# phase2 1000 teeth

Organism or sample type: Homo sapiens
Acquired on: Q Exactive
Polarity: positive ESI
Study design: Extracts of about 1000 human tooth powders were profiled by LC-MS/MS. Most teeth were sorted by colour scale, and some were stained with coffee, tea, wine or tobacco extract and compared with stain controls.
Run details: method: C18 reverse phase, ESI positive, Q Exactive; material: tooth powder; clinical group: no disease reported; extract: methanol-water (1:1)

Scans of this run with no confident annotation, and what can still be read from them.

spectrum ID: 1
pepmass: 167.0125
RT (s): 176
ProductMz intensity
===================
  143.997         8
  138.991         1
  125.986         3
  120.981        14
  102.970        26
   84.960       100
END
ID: Reads as inorganic or metal-containing ion.

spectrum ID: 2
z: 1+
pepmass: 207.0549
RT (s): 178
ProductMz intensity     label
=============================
  207.055        10 C13H7N2O+ precursor
  197.071        31
  179.060       100 C12H7N2+ (loss of CO)
  147.116         3
  133.101         1
END
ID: Likely phenazine-1-carboxylic acid, O=C(O)c1cccc2nc3ccccc3nc12 (C13H8N2O2, [M+H-H2O]+).
Structure candidates for C13H8N2O2 [M+H-H2O]+, most likely first: phenazine-1-carboxylic acid, O=C(O)c1cccc2nc3ccccc3nc12 0.88; something else 0.12

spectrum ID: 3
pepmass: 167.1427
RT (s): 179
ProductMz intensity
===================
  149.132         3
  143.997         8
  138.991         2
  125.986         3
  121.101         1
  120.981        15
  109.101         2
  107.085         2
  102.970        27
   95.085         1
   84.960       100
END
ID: The ion is C11H19O+. A better scan would help confirm this. Much of the strong signal is not assigned to this ion.

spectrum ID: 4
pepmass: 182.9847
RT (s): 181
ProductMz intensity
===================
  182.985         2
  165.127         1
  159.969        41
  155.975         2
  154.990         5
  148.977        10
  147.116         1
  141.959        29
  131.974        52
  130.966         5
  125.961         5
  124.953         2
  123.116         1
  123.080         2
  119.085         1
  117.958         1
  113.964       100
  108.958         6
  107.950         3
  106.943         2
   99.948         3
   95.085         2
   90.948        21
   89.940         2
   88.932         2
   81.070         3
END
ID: Reads as inorganic or metal-containing ion.

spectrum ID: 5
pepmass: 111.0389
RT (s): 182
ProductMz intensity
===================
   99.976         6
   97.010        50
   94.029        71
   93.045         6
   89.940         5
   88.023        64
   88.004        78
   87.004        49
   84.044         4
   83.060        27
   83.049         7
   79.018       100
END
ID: No confident formula. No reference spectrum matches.

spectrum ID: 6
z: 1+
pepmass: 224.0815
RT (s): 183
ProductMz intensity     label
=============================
  224.082        80 C13H10N3O+ precursor
  207.055       100 C13H7N2O+ (loss of NH3)
  200.972        19
  197.071        11 C12H9N2O+ (loss of HCN)
  182.961         1
  179.060        48 C12H7N2+ (loss of CH3NO)
  178.032        11
  177.956        13
  174.993         4
  159.969        16
  159.946         1
  156.982         4
  155.974        21
  153.959         7
  141.958        11
  137.964         2
  132.958         1
  131.974         2
  125.964         1
  120.044        15 C7H6NO+
  113.964         8
  102.948         2
   90.948         1
END
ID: [M+H]+ of C13H9N3O; best candidate, uncertain: phenazine-1-carboxamide, NC(=O)c1cccc2nc3ccccc3nc12. Likely class: Diazanaphthalenes.
Structure candidates for C13H9N3O [M+H]+, most likely first: phenazine-1-carboxamide, NC(=O)c1cccc2nc3ccccc3nc12 0.65; something else 0.35

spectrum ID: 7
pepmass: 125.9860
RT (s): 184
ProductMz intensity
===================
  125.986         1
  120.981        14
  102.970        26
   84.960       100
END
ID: Reads as calcium adduct ion (CaC3H4NO2+).

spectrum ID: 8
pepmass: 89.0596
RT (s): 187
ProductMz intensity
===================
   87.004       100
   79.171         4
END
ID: Best ion formula, uncertain: C4H9O2+. A better scan would help confirm this.

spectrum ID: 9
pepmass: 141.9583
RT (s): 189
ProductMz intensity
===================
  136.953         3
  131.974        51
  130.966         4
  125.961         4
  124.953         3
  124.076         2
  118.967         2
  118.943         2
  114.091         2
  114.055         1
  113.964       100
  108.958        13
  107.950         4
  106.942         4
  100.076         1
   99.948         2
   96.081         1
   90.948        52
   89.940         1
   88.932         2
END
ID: Reads as inorganic or metal-containing ion.

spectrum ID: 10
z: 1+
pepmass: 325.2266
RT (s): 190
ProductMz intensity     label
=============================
  325.227        59 C21H29N2O+ precursor
  268.064         1
  233.165        45 C14H21N2O+ (loss of C7H8)
  190.032         7
  172.043        12
  146.027         4
  128.053         9
   91.054        58 C7H7+ benzyl/tropylium
   86.096       100 C5H12N+
   84.081        12 C5H10N+
END
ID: Likely Denatonium, CC[N+](CC)(CC(=O)Nc1c(C)cccc1C)Cc1ccccc1 (C21H29N2O, [M]+). Likely class: Carboxylic acids and derivatives.
Structure candidates for C21H29N2O [M]+, most likely first: Denatonium, CC[N+](CC)(CC(=O)Nc1c(C)cccc1C)Cc1ccccc1 0.90; something else 0.10

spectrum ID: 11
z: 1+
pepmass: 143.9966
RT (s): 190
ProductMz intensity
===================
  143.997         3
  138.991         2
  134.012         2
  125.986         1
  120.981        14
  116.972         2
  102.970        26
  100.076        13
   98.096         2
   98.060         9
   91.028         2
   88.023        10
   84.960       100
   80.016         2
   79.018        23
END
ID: Reads as calcium adduct ion (CaC3H6NO3+).

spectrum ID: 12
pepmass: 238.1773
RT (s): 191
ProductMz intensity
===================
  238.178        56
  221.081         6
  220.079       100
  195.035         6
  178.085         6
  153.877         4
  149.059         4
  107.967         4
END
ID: The ion is C12H25NNaO2+. This ion alone may not settle the call.

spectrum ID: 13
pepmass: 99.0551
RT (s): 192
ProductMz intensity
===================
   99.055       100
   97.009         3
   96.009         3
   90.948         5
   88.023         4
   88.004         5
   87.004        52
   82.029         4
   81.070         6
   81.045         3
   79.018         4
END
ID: The ion is C4H7N2O+. A better scan would help confirm this.

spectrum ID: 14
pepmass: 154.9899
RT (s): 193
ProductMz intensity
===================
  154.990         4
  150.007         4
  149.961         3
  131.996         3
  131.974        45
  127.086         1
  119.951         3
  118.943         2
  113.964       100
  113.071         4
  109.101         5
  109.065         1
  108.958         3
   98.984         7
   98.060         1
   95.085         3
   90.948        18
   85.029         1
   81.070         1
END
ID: Reads as inorganic or metal-containing ion.

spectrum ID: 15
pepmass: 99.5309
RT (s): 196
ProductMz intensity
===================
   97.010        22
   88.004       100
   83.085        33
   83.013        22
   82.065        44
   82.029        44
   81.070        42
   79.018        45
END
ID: No confident formula. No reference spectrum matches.
